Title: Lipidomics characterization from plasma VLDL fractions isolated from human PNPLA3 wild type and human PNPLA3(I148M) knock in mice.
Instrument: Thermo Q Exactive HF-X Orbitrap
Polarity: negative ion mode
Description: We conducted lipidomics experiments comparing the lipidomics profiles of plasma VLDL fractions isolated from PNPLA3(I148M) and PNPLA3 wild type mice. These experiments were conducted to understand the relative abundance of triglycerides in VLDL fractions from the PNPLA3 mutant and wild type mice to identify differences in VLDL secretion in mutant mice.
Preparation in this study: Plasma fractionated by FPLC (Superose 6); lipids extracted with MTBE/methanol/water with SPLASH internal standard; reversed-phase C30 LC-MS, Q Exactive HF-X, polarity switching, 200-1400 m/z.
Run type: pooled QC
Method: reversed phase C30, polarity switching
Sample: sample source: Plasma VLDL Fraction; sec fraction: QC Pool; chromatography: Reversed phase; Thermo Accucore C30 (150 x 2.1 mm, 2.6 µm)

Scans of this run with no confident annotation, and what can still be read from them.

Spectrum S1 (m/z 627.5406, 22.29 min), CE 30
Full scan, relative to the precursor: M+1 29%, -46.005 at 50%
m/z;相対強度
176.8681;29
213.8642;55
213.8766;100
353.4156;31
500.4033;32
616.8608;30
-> Likely inorganic or metal-containing ion. (p = 0.65)

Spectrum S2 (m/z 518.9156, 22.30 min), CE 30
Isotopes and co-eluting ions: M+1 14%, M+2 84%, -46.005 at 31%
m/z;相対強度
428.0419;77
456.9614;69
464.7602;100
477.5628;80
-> Likely inorganic or metal-containing ion. (p = 0.65)

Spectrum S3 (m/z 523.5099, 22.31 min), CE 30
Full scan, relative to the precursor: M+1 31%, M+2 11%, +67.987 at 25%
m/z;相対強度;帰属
59.0127;70;C2H3O2-
76.1017;6;
87.0438;6;
127.0772;5;C7H11O2-
144.1711;6;
175.8596;6;
183.1458;6;
212.9740;6;
213.0813;22;
213.0943;20;
233.0049;6;
244.7697;5;
288.3154;6;
303.2265;6;
325.8129;6;
345.1044;8;
381.3062;6;
424.2852;6;
479.4842;12;
493.4990;32;C33H65O2- (loss of CH2O)
523.5099;100;C34H67O3- (precursor)
-> Best ion formula, uncertain: C34H67O3-. This scan alone may not settle the call. (p = 0.83)

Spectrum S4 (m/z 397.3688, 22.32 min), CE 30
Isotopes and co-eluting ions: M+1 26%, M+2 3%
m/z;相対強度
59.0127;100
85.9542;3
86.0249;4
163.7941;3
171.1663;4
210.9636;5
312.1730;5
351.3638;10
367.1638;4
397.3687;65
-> Ion formula C25H49O3-; adduct and structure open.

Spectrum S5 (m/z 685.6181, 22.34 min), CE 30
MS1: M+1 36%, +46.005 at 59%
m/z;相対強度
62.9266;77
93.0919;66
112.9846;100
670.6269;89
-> Likely inorganic or metal-containing ion. (p = 0.65)

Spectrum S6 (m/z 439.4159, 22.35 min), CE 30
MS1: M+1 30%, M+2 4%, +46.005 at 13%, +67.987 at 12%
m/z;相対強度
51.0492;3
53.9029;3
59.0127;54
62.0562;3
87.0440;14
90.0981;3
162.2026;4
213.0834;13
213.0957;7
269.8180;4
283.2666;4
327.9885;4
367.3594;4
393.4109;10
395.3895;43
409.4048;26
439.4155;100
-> Best ion formula, uncertain: C28H55O3-. The call may need more than this one scan.

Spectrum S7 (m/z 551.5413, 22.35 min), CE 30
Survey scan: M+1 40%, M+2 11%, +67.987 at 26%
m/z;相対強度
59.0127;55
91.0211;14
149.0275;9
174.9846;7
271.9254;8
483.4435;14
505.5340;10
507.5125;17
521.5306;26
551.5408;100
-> Ion formula C36H71O3-; adduct and structure open.

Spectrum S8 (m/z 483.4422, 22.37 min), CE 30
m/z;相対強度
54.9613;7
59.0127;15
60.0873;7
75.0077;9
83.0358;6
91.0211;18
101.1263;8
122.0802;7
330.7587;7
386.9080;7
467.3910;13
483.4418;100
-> Best ion formula, uncertain: C30H59O4-. This scan alone may not settle the call. The spectrum may be mixed.

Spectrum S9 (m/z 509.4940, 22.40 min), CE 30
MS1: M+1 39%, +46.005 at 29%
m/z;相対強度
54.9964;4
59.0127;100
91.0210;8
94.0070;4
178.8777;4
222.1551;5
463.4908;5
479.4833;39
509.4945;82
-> Best ion formula, uncertain: C33H65O3-.

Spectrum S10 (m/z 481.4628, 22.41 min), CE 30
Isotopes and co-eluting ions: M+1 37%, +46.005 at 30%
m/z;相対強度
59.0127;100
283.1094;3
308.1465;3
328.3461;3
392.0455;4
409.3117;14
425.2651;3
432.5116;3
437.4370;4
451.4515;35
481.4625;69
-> Ion formula C31H61O3-; adduct and structure open.

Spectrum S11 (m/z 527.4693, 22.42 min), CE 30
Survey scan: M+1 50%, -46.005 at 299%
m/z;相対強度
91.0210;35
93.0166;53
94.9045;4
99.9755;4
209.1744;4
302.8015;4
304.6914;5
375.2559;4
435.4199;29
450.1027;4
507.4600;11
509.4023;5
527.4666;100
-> Best ion formula, uncertain: C32H63O5-. This ion alone may not settle the call.

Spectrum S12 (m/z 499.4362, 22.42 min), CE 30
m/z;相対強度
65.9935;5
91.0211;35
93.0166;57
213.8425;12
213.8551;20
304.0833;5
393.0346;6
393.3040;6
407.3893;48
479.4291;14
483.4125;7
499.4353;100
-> Best ion formula, uncertain: C30H59O5-. This ion alone may not settle the call. The spectrum may be mixed.

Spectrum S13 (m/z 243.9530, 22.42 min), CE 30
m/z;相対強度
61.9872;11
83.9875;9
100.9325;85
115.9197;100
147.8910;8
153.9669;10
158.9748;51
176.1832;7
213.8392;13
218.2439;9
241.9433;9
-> Likely inorganic or metal-containing ion. (p = 0.80)

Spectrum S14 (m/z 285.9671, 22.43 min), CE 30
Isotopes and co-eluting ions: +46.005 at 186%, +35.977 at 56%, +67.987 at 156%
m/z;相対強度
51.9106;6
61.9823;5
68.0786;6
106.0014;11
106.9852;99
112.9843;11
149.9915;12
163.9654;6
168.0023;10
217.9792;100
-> Likely inorganic or metal-containing ion. (p = 0.80)

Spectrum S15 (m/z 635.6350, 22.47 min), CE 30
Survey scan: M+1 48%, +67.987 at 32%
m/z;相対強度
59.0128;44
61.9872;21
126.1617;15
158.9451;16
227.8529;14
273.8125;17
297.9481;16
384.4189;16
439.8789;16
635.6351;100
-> Likely inorganic or metal-containing ion. (p = 0.65)

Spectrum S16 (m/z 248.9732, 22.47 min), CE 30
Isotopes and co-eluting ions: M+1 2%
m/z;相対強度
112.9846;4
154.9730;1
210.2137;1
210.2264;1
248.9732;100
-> Likely inorganic or metal-containing ion. (p = 0.65)

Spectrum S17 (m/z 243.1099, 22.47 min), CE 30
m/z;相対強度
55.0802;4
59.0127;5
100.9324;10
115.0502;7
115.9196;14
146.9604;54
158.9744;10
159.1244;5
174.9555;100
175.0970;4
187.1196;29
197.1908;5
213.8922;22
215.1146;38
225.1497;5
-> Best ion formula, uncertain: C9H15N4O4-. This ion alone may not settle the call. Some main peaks are unassigned, so the spectrum may be mixed. The spectrum may be mixed.

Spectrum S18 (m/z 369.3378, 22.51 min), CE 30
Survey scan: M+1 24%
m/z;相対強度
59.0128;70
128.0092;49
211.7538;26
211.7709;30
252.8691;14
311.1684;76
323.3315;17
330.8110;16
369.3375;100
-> Best ion formula, uncertain: C23H45O3-. Some main peaks are unassigned, so the spectrum may be mixed.

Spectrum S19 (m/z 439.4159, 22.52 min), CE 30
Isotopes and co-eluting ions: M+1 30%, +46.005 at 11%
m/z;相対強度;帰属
59.0127;51;
87.0439;13;
140.8381;3;
148.8328;3;
388.7703;4;
393.4101;10;C27H53O- (loss of CH2O2)
395.3895;44;C26H51O2- (loss of C2H4O)
409.4053;32;C27H53O2- (loss of CH2O)
439.4156;100;C28H55O3- (precursor)
-> Ion formula C28H55O3-; adduct and structure open. (p = 0.99)

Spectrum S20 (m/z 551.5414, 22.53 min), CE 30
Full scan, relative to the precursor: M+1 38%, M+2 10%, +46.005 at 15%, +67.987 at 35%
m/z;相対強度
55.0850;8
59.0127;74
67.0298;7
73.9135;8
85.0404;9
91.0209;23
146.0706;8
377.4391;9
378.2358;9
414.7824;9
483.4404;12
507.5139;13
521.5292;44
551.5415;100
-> Ion formula C36H71O3-; adduct and structure open.

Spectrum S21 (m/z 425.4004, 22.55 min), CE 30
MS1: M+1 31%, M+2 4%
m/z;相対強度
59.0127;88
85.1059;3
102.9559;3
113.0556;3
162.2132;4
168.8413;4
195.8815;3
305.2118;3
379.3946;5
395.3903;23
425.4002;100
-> Ion formula C27H53O3-; adduct and structure open.

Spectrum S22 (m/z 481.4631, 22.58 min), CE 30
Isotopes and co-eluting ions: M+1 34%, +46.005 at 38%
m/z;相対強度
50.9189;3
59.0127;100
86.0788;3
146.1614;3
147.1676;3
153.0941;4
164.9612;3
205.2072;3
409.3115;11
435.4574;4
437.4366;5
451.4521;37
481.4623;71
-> Ion formula C31H61O3-; adduct and structure open.
